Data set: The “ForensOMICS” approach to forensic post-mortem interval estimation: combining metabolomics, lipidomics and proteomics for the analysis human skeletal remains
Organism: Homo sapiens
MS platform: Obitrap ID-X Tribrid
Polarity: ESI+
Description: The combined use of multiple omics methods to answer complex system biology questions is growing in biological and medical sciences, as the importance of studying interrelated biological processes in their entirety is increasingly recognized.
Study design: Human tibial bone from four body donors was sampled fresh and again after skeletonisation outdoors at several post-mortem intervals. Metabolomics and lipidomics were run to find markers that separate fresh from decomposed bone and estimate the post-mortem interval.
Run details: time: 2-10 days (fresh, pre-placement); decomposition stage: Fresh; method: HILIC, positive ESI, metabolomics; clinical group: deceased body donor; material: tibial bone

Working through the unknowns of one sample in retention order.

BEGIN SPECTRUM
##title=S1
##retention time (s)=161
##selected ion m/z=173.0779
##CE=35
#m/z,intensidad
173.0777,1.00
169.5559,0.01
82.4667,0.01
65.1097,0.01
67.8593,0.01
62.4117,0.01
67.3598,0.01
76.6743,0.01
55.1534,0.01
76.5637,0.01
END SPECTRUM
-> Composition C6H14NaO4+; not identified further. This ion alone may not settle the call.

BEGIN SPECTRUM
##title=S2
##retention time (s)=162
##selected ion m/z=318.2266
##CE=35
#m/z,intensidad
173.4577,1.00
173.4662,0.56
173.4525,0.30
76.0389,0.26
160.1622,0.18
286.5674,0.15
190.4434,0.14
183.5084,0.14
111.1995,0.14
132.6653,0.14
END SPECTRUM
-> Best ion formula, uncertain: C16H32NO5+. A better scan would help confirm this. Some main peaks are unassigned, so the spectrum may be mixed.

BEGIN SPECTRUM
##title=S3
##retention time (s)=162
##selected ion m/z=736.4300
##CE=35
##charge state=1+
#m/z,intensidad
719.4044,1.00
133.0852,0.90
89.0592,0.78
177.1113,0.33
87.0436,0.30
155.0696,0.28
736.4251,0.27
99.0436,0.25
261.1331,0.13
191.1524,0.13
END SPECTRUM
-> Best ion formula, uncertain: C32H66NO17+.
Peaks:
- 87.0436 C4H7O2+
- 89.0592 C4H9O2+
- 99.0436 C5H7O2+
- 133.0852 C6H13O3+
- 155.0696 C8H11O3+
- 177.1113 C8H17O4+
- 719.4044 C32H63O17+ loss of NH3
- 736.4251 C32H66NO17+ (precursor)

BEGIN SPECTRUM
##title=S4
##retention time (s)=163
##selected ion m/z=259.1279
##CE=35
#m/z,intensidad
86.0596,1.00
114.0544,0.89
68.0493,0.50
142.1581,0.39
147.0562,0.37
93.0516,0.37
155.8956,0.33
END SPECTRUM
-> Best ion formula, uncertain: C11H19N2O5+.
Candidates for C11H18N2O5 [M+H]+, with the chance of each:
- methyl 5-[[(2R)-2-acetamidopropanoyl]amino]-4-oxopentanoate, COC(=O)CCC(=O)CNC(=O)C(C)NC(C)=O: 0.20
- CCCC(=O)N1CC(NCC(=O)O)CC1C(=O)O: 0.04
- other: 0.76
Peaks:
- 68.0493 C4H6N+ loss of C7H13NO5
- 86.0596 C4H8NO+ loss of C7H11NO4
- 114.0544 C5H8NO2+ loss of C6H11NO3

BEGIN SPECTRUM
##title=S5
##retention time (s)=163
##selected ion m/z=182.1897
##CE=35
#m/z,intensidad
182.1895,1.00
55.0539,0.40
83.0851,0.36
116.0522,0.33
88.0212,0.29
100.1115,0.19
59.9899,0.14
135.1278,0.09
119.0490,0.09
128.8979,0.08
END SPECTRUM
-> Composition C12H24N+; not identified further.

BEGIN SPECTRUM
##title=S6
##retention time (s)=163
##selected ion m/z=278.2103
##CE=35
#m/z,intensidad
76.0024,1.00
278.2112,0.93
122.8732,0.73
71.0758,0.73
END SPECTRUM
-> Best ion formula, uncertain: C17H28NO2+.

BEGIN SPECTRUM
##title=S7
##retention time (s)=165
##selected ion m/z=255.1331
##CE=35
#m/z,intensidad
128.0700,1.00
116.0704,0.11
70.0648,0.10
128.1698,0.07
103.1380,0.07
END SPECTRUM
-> Best ion formula, uncertain: C12H19N2O4+.
Peaks:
- 70.0648 C4H8N+ loss of C8H11NO4
- 116.0704 C5H10NO2+ loss of C7H9NO2
- 128.0700 C6H10NO2+ loss of C6H9NO2

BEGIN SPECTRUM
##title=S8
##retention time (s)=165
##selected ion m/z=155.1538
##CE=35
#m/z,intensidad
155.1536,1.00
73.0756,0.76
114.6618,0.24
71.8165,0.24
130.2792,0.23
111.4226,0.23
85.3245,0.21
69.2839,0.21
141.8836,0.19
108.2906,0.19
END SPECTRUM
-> Composition C9H19N2+; not identified further. A better scan would help confirm this.

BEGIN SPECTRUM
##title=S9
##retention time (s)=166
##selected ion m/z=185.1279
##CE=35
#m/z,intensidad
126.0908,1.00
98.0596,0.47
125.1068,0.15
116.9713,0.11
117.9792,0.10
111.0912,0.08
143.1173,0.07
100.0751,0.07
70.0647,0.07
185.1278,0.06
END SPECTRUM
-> [M+H]+ of C9H16N2O2, probably N-[3-(2-oxopyrrolidin-1-yl)propyl]acetamide, CC(=O)NCCCN1CCCC1=O. Likely class: Pyrrolidines.
Candidates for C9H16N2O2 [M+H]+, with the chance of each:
- N-[3-(2-oxopyrrolidin-1-yl)propyl]acetamide, CC(=O)NCCCN1CCCC1=O: 0.76
- other: 0.24
Peaks:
- 70.0647 C4H8N+ pyrrolinium (proline/pyrrolidine immonium)
- 98.0596 C5H8NO+ loss of C4H9NO
- 100.0751 C5H10NO+ loss of C4H7NO
- 111.0912 C6H11N2+ loss of C3H6O2
- 125.1068 C7H13N2+ loss of C2H4O2
- 126.0908 C7H12NO+ from *CCCN1CCCC1=O
- 143.1173 C7H15N2O+ loss of C2H2O
- 185.1278 C9H17N2O2+ (precursor)

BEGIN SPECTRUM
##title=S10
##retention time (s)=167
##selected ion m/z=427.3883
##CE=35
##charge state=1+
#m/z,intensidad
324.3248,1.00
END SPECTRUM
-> Tentatively carboxymethyl-dimethyl-[3-(octadecanoylamino)propyl]azanium, CCCCCCCCCCCCCCCCCC(=O)NCCC[N+](C)(C)CC(=O)[O-] or a related isomer (C25H50N2O3, [M+H]+).
Candidates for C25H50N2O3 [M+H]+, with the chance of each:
- carboxymethyl-dimethyl-[3-(octadecanoylamino)propyl]azanium, CCCCCCCCCCCCCCCCCC(=O)NCCC[N+](C)(C)CC(=O)[O-]: 0.53
- CC(C)CCCCCCCCCCCCCCC(=O)NCCC[N+](C)(C)CC(=O)[O-]: 0.03
- other: 0.44
Peaks:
- 324.3248 C21H42NO+ loss of C4H9NO2

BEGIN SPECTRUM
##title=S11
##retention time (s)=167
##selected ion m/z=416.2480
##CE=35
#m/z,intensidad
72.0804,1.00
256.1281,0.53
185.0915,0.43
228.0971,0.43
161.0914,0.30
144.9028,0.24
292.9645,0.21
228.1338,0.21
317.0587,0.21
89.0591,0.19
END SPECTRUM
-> Formula: undetermined. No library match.

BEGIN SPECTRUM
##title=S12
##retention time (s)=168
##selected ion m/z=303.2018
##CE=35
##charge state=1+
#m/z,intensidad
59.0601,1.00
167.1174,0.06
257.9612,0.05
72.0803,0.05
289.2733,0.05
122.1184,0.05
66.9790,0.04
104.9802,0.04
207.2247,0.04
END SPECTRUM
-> Candidate ion formulas, none certain: C13H27N4O4+ 0.44. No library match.

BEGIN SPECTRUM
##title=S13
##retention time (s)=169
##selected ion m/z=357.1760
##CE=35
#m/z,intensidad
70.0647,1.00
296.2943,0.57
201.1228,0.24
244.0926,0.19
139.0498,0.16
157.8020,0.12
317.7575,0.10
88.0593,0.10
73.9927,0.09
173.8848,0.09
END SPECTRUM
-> Formula: undetermined. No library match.

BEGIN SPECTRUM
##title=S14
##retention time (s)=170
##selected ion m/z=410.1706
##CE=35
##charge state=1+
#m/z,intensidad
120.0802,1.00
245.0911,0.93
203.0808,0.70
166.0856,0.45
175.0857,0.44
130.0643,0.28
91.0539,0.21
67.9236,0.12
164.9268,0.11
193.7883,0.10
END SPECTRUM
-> C22H24N3O5+; most likely C22H23N3O5 as [M+H]+. No structure assigned. Likely class: Carboxylic acids and derivatives.
Candidates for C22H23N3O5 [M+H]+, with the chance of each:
- O=C(CC1NC(=O)C(Cc2ccccc2)NC1=O)NC(Cc1ccccc1)C(=O)O (in silico): 0.17
- other: 0.83
Peaks:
- 91.0539 C7H7+
- 120.0802 C8H10N+
- 130.0643 C9H8N+
- 166.0856 C9H12NO2+
- 175.0857 C10H11N2O+
- 203.0808 C11H11N2O2+
- 245.0911 C13H13N2O3+ loss of C9H11NO2

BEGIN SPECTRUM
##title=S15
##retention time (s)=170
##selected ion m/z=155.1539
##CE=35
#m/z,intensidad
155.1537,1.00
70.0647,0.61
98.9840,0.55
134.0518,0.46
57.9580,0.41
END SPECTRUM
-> C9H19N2+; most likely C9H18N2 as [M+H]+. No structure assigned.

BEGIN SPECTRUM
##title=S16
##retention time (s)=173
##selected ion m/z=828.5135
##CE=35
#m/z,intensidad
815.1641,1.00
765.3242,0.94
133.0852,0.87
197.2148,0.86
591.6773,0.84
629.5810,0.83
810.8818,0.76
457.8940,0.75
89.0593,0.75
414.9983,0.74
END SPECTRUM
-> Best ion formula, uncertain: C36H78NO19+. A better scan would help confirm this. Some main peaks are unassigned, so the spectrum may be mixed.

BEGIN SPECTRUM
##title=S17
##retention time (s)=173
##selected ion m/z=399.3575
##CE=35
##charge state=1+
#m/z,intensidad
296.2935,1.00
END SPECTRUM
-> Likely pendecamaine, CCCCCCCCCCCCCCCC(=O)NCCC[N+](C)(C)CC(=O)[O-] or a close isomer (C23H46N2O3, [M+H]+). Likely class: Carboxylic acids and derivatives.
Candidates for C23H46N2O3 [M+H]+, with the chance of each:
- pendecamaine, CCCCCCCCCCCCCCCC(=O)NCCC[N+](C)(C)CC(=O)[O-]: 0.81
- other: 0.19
Peaks:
- 296.2935 C19H38NO+ loss of C4H9NO2

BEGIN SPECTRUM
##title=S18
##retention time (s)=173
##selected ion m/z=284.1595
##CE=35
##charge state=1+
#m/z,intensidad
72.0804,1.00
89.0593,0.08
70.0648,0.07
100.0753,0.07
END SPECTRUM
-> Best ion formula, uncertain: C13H22N3O4+.
Peaks:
- 70.0648 C4H8N+
- 72.0804 C4H10N+
- 89.0593 C4H9O2+ loss of C9H13N3O2
- 100.0753 C5H10NO+ loss of C8H12N2O3

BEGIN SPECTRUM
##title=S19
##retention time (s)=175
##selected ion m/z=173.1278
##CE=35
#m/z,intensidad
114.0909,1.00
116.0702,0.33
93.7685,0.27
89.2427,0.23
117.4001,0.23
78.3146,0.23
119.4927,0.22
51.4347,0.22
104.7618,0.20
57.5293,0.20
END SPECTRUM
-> Composition C8H17N2O2+; not identified further. A better scan would help confirm this.

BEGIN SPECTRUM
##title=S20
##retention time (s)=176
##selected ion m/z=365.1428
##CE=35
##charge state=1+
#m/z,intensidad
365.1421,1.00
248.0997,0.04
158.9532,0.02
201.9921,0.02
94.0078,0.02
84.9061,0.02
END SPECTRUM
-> Best ion formula, uncertain: C14H22N4NaO6+. This ion alone may not settle the call.

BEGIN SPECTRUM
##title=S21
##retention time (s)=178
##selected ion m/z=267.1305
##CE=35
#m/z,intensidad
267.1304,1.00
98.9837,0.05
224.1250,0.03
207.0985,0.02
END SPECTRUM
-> Best ion formula, uncertain: C11H20N2NaO4+.
Candidates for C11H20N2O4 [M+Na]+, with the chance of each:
- 10-(carbamoylamino)-10-oxodecanoic acid, NC(=O)NC(=O)CCCCCCCCC(=O)O: 0.10
- other: 0.90
Peaks:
- 207.0985 C10H16NaO3+ loss of CH4N2O
- 224.1250 C10H19NNaO3+ loss of HNCO
- 267.1304 C11H20N2NaO4+ (precursor)

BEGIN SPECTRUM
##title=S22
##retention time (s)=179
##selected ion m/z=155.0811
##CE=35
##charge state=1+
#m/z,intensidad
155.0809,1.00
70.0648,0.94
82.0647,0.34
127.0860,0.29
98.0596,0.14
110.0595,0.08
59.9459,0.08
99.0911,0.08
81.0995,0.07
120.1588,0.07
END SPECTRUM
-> Likely Cyclo-prolylglycine, O=C1NCC(=O)N2CCCC12 or a close isomer (C7H10N2O2, [M+H]+). Likely class: Carboxylic acids and derivatives.
Candidates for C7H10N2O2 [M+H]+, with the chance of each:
- Cyclo-prolylglycine, O=C1NCC(=O)N2CCCC12: 0.90
- other: 0.10
Peaks:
- 70.0648 C4H8N+ loss of C3H3NO2
- 82.0647 C5H8N+ loss of C2H3NO2
- 98.0596 C5H8NO+ loss of C2H3NO
- 99.0911 C5H11N2+ loss of C2O2
- 110.0595 C6H8NO+ loss of CH3NO
- 127.0860 C6H11N2O+ loss of CO
- 155.0809 C7H11N2O2+ (precursor)

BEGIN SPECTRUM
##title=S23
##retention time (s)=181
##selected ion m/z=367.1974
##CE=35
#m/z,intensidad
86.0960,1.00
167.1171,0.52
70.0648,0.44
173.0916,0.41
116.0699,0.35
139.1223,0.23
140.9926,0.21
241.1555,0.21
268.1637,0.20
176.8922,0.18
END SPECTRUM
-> Formula: undetermined. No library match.

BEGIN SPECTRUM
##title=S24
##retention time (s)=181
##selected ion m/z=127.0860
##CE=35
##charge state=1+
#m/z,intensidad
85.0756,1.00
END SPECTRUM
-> C6H11N2O+; most likely C6H10N2O as [M+H]+. No structure assigned. A better scan would help confirm this.
Peaks:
- 85.0756 C4H9N2+ loss of C2H2O

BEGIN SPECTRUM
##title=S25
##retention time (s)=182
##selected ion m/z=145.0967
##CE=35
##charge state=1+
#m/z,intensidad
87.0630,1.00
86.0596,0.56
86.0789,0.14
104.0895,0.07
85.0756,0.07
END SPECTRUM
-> C6H13N2O2+; most likely C6H12N2O2 as [M+H]+. No structure assigned. Some main peaks are unassigned, so the spectrum may be mixed.

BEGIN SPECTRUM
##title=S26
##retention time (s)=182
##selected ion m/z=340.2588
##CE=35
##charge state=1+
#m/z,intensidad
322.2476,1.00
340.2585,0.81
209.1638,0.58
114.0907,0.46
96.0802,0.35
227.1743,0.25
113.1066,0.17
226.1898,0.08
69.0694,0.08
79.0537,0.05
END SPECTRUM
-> [M+H]+ of C18H33N3O3, probably O=C1CCCCCNC(=O)CCCCCNC(=O)CCCCCN1.
Candidates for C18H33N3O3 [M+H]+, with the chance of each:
- O=C1CCCCCNC(=O)CCCCCNC(=O)CCCCCN1: 0.75
- other: 0.25
Peaks:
- 69.0694 C5H9+
- 79.0537 C6H7+
- 96.0802 C6H10N+
- 113.1066 C6H13N2+
- 114.0907 C6H12NO+
- 209.1638 C12H21N2O+ loss of C6H13NO2
- 226.1898 C12H24N3O+ loss of C6H10O2
- 227.1743 C12H23N2O2+ loss of C6H11NO
- 322.2476 C18H32N3O2+ loss of H2O
- 340.2585 C18H34N3O3+ (precursor)

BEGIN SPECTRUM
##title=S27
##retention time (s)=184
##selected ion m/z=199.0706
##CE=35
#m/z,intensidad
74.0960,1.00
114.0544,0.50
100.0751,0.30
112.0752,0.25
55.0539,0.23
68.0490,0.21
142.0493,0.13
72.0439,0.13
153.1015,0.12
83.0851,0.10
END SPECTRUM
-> Composition C8H11N2O4+; not identified further. A better scan would help confirm this. The spectrum may be mixed.
Peaks:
- 55.0539 C4H7+ loss of C4H4N2O4
- 68.0490 C4H6N+ loss of C4H5NO4
- 72.0439 C3H6NO+ loss of C5H5NO3
- 83.0851 C6H11+ loss of C2N2O4
- 100.0751 C5H10NO+ loss of C3HNO3
- 112.0752 C6H10NO+ loss of C2HNO3
- 114.0544 C5H8NO2+ loss of C3H3NO2
- 142.0493 C6H8NO3+ loss of C2H3NO

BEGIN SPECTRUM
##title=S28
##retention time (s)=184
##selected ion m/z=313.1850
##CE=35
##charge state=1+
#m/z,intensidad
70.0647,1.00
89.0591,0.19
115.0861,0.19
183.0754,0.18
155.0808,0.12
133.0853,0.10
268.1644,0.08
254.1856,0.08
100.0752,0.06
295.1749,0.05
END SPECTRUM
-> Best ion formula, uncertain: C14H25N4O4+.
Peaks:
- 70.0647 C4H8N+
- 100.0752 C5H10NO+
- 115.0861 C5H11N2O+ loss of C9H14N2O3
- 155.0808 C7H11N2O2+ loss of C7H14N2O2
- 183.0754 C8H11N2O3+ loss of C6H14N2O
- 254.1856 C13H24N3O2+ loss of CHNO2
- 268.1644 C13H22N3O3+ loss of CH3NO
- 295.1749 C14H23N4O3+ loss of H2O

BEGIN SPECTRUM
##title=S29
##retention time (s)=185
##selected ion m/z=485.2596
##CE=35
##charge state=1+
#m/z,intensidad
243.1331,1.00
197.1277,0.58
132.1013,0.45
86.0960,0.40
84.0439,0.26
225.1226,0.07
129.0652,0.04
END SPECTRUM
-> Best ion formula, uncertain: C22H37N4O8+. Likely class: Carboxylic acids and derivatives.
Peaks:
- 84.0439 C4H6NO+
- 86.0960 C5H12N+
- 129.0652 C5H9N2O2+
- 132.1013 C6H14NO2+
- 197.1277 C10H17N2O2+
- 225.1226 C11H17N2O3+
- 243.1331 C11H19N2O4+

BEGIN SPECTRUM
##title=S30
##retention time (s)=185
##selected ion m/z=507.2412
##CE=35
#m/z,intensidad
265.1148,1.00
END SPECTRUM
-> Best ion formula, uncertain: C22H36N4NaO8+.
Peaks:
- 265.1148 C11H18N2NaO4+

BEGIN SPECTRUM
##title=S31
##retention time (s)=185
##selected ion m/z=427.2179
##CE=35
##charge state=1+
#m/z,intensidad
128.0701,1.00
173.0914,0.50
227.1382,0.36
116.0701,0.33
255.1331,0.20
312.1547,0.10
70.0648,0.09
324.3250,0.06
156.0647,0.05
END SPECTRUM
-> Best ion formula, uncertain: C19H31N4O7+.
Peaks:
- 70.0648 C4H8N+
- 116.0701 C5H10NO2+
- 128.0701 C6H10NO2+
- 156.0647 C7H10NO3+
- 173.0914 C7H13N2O3+
- 227.1382 C11H19N2O3+
- 255.1331 C12H19N2O4+ loss of C7H12N2O3
- 312.1547 C14H22N3O5+ loss of C5H9NO2

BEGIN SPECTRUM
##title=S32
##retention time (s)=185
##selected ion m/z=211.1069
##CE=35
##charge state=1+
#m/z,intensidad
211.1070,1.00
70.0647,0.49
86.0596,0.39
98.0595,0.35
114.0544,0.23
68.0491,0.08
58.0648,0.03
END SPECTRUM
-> Tentatively Cyclic-Pro-hyp, O=C1C2CC(O)CN2C(=O)C2CCCN12 or a related isomer (C10H14N2O3, [M+H]+). Likely class: Carboxylic acids and derivatives.
Candidates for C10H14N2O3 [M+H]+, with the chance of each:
- Cyclic-Pro-hyp, O=C1C2CC(O)CN2C(=O)C2CCCN12: 0.60
- other: 0.40
Peaks:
- 58.0648 C3H8N+ loss of C7H7NO3
- 68.0491 C4H6N+ loss of C6H9NO3
- 70.0647 C4H8N+ loss of C6H7NO3
- 86.0596 C4H8NO+ loss of C6H7NO2
- 98.0595 C5H8NO+ loss of C5H7NO2
- 114.0544 C5H8NO2+ loss of C5H7NO
- 211.1070 C10H15N2O3+ (precursor)

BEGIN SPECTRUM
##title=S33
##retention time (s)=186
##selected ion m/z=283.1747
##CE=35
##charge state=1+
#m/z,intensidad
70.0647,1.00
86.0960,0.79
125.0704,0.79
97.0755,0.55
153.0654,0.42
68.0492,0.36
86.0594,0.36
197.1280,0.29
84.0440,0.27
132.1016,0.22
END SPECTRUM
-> Candidate ion formulas, none certain: C13H23N4O3+ 0.15. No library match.

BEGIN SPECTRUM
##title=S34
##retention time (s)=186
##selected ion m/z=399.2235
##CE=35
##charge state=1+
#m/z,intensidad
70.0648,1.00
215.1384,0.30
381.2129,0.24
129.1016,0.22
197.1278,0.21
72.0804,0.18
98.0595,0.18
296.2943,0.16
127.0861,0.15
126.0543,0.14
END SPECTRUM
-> C18H31N4O6+; most likely C18H30N4O6 as [M+H]+. No structure assigned.
Peaks:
- 70.0648 C4H8N+
- 72.0804 C4H10N+
- 98.0595 C5H8NO+
- 126.0543 C6H8NO2+
- 127.0861 C6H11N2O+
- 129.1016 C6H13N2O+
- 197.1278 C10H17N2O2+
- 215.1384 C10H19N2O3+ loss of C8H12N2O3
